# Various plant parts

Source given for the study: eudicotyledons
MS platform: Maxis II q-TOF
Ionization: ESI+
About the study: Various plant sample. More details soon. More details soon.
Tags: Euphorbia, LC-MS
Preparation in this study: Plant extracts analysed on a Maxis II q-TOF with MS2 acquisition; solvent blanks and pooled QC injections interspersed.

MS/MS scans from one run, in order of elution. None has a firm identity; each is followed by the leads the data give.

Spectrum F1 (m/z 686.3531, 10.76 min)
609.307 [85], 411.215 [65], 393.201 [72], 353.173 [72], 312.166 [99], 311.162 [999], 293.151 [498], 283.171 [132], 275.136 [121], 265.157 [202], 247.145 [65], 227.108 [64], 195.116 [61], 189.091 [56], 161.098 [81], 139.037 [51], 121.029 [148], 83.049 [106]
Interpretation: Ranked ion formulas (unconfirmed): C37H52NO11+ (96% of fragment height). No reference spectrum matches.

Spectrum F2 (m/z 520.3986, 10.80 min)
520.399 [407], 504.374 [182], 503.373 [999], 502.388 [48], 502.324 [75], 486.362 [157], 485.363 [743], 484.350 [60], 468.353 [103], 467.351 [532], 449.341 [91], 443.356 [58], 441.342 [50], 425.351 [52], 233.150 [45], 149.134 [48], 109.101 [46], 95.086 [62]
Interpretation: Mass differences fit NH3 to 503.373, H2O + NH3 to 485.363. Fragments: 503.373 C31H51O5+, 486.362 C30H48NO4+, 485.363 C31H49O4+, 467.351 C31H47O3+. Ion C31H54NO5+, likely [M+NH4]+ of C31H50O5; structure open.

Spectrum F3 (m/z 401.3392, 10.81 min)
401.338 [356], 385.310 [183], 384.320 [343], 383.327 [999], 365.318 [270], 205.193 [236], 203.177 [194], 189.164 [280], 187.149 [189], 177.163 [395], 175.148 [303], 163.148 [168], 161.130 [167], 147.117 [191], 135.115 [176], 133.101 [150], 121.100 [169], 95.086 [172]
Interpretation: Mass differences fit H2O to 383.327, 2 H2O to 365.318. Peaks explained: 383.327 C27H43O+, 177.163 C13H21+, 175.148 C13H19+. Ion C27H45O2+, likely [M+H]+ of C27H44O2; structure open.

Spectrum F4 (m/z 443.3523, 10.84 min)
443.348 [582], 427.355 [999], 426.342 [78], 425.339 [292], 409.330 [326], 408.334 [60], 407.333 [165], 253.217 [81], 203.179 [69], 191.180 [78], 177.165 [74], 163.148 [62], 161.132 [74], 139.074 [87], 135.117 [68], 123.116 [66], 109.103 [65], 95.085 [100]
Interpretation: Mass differences fit H2O to 425.339, 2 H2O to 407.333. The ion is C29H47O3+. This scan alone may not settle the call.

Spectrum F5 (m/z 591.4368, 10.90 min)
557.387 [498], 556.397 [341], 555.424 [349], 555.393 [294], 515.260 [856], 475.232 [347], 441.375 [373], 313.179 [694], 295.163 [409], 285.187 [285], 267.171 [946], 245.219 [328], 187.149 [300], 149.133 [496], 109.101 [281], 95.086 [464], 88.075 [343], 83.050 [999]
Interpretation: Mass differences fit H2O + NH3 to 556.397. Tentative composition C34H59N2O6+. Another ion of the same compound would help confirm this.

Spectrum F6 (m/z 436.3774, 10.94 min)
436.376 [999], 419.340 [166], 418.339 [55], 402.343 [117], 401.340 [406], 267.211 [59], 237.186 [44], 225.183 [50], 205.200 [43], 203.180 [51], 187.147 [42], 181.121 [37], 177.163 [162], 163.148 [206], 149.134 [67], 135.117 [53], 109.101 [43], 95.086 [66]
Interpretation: Mass differences fit H2O + NH3 to 401.340. Fragments: 401.340 C27H45O2+, 225.183 C14H25O2+, 177.163 C13H21+, 95.086 C7H11+. Tentative composition C27H50NO3+.

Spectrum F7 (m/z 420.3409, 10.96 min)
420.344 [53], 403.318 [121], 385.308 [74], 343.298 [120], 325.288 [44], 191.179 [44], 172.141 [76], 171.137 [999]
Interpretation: Ranked ion formulas (unconfirmed): C21H46N3O5+ (80% of fragment height). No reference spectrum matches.

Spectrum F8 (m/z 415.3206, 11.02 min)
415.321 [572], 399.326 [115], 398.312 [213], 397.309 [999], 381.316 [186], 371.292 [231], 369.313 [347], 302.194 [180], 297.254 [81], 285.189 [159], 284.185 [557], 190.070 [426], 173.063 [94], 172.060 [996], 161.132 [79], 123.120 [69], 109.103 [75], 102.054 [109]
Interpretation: Mass differences fit H2O to 397.309, CH2O2 to 369.313. Assigned ions: 397.309 C27H41O2+, 369.313 C26H41O+. Tentative composition C27H43O3+. Much of the strong signal is not assigned to this ion.

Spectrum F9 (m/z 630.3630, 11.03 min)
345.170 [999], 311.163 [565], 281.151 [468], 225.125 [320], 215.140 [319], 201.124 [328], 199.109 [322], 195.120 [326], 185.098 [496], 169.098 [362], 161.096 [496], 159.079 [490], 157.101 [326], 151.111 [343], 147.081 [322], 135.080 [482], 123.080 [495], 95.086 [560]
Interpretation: The ion is C35H52NO9+. Likely class: Prenol lipids. This scan alone may not settle the call.

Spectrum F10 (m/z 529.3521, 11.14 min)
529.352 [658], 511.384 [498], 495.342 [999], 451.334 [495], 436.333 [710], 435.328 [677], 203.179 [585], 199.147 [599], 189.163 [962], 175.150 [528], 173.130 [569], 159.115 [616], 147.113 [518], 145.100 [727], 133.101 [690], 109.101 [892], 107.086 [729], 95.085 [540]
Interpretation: Assigned ions: 109.101 C8H13+, 107.086 C8H11+. Tentative composition C32H49O6+.

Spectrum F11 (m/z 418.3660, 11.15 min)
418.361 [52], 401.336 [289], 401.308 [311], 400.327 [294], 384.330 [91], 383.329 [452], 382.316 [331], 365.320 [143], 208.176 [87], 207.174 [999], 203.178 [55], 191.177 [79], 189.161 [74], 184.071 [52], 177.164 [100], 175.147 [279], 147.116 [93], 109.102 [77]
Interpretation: Mass differences fit NH3 to 401.336, H2O + NH3 to 383.329. Fragments: 401.336 C27H45O2+, 383.329 C27H43O+, 207.174 C14H23O+. Tentative composition C27H48NO2+. Likely class: Steroids and steroid derivatives.
Candidates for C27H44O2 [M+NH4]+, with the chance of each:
alfacalcidol, C=C1C(=CC=C2CCCC3(C)C2CCC3C(C)CCCC(C)C)CC(O)CC1O: 0.23
Calcidiol, C=C1CCC(O)CC1=CC=C1CCCC2(C)C1CCC2C(C)CCCC(C)(C)O: 0.14
25-epoxycholesterol, CC(CCC1OC1(C)C)C1CCC2C3CC=C4CC(O)CCC4(C)C3CCC12C: 0.04
not listed: 0.59

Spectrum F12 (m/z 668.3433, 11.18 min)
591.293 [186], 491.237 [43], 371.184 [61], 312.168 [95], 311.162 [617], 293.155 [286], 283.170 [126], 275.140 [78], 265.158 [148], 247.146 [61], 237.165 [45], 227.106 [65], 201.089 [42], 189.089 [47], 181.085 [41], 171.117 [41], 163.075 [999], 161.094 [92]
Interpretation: Ranked ion formulas (unconfirmed): C37H50NO10+ (100% of fragment height). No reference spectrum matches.

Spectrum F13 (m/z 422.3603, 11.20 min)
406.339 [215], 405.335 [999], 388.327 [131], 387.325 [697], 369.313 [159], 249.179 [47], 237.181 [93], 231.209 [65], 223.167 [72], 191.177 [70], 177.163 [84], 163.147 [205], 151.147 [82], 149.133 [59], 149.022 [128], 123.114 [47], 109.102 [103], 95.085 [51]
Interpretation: Mass differences fit NH3 to 405.335, H2O + NH3 to 387.325. Tentative composition C26H48NO3+.
Candidates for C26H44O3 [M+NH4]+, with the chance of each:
CC(C)CCCC(C)C1CCC2C3CCC(=O)C(C)(CCC(=O)O)C3CCC12C: 0.29
not listed: 0.71

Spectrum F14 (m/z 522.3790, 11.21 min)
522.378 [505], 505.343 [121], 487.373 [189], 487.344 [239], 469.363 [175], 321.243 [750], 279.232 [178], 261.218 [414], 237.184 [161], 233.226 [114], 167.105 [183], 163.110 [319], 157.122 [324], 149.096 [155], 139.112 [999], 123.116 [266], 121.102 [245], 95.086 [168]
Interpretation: Mass differences fit H2O + NH3 to 487.344. Tentative composition C30H52NO6+. Another ion of the same compound would help confirm this.

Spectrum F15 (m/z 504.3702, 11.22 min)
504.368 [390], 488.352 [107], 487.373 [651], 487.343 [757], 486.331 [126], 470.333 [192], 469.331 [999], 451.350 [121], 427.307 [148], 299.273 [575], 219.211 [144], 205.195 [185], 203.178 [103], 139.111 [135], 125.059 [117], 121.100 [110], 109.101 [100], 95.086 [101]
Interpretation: Mass differences fit NH3 to 487.343, H2O + NH3 to 469.331. Fragment formulas: 487.343 C30H47O5+, 469.331 C30H45O4+, 299.273 C22H35+, 219.211 C16H27+, 205.195 C15H25+, 139.111 C9H15O+. Tentative composition C30H50NO5+.

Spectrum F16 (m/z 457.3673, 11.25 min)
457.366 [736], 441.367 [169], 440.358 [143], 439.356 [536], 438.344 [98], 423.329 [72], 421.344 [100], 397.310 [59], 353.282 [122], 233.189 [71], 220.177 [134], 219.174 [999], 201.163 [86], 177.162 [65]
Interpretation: Mass differences fit H2O to 439.356, 2 H2O to 421.344. Main product ions: 439.356 C30H47O2+, 353.282 C25H37O+, 219.174 C15H23O+. Ion C30H49O3+, likely [M+H]+ of C30H48O3; structure open.

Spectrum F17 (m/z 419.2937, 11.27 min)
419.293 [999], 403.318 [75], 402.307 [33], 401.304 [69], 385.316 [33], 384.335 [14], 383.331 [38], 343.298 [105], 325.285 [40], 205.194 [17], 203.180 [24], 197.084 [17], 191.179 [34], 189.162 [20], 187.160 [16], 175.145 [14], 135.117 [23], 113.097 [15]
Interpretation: No formula scored well. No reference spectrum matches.

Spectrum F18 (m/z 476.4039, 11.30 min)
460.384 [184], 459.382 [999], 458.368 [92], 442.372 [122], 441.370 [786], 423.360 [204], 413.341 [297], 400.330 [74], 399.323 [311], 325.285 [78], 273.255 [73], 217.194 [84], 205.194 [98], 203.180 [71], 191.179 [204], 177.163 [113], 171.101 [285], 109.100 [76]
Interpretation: Mass differences fit H2O + NH3 to 441.370. Ion C30H54NO3+, likely [M+NH4]+ of C30H50O3; structure open.

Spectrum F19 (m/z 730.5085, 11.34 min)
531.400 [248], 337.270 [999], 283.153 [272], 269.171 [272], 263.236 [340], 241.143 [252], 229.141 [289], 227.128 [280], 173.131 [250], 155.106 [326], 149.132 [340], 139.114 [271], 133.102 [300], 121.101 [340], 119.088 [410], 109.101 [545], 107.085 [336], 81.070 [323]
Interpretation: Low-mass fragments fit 81.070 C6H9+. No formula scored well. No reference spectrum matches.

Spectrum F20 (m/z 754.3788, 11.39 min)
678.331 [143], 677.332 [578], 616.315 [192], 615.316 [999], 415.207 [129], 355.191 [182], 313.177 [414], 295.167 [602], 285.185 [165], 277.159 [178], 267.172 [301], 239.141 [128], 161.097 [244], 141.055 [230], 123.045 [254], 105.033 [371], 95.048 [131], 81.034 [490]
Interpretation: Ranked ion formulas (unconfirmed): C41H56NO12+ (100% of fragment height). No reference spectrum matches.

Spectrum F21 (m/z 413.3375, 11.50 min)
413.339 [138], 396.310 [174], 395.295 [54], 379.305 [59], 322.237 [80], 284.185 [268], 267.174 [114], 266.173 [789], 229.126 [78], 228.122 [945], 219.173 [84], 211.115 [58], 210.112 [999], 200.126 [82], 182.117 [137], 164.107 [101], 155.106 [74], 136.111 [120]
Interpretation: Mass differences fit NH3 to 396.310. Assigned ions: 228.122 C11H18NO4+, 210.112 C11H16NO3+. Ion C23H45N2O4+, likely [M+NH4]+ of C23H41NO4; structure open.

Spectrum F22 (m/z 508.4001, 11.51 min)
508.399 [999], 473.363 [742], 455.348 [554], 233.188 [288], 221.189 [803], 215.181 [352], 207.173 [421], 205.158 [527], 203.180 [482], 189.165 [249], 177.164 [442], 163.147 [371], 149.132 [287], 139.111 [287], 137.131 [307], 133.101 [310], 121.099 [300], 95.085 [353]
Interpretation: Mass differences fit H2O + NH3 to 473.363. Main product ions: 473.363 C30H49O4+, 455.348 C30H47O3+, 221.189 C15H25O+, 207.173 C14H23O+, 205.158 C14H21O+, 177.164 C13H21+. Tentative composition C30H54NO5+.

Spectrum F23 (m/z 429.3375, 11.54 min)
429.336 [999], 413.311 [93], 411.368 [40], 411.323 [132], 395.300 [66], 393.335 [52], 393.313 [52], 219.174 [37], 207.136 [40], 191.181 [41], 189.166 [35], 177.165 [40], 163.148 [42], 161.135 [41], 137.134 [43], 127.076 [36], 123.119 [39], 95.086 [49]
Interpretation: Mass differences fit 2 H2O to 393.313. Fragment formulas: 411.323 C28H43O2+, 393.313 C28H41O+, 95.086 C7H11+. Tentative composition C28H45O3+.

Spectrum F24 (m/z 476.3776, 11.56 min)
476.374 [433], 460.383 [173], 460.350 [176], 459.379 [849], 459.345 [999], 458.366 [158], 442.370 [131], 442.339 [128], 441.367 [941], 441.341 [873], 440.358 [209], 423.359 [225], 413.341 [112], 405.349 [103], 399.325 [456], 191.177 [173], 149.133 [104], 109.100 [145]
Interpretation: Mass differences fit H2O to 458.366, H2O + NH3 to 441.341, 2 H2O to 440.358. The ion is C29H50NO4+. This scan alone may not settle the call.

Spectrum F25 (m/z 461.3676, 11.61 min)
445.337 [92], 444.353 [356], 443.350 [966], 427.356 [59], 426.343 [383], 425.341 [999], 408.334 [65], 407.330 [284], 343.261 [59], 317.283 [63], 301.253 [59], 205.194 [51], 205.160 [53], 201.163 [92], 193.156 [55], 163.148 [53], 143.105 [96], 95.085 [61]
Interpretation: Fragment formulas: 443.350 C29H47O3+, 425.341 C29H45O2+, 407.330 C29H43O+, 143.105 C8H15O2+. Tentative composition C29H49O4+.
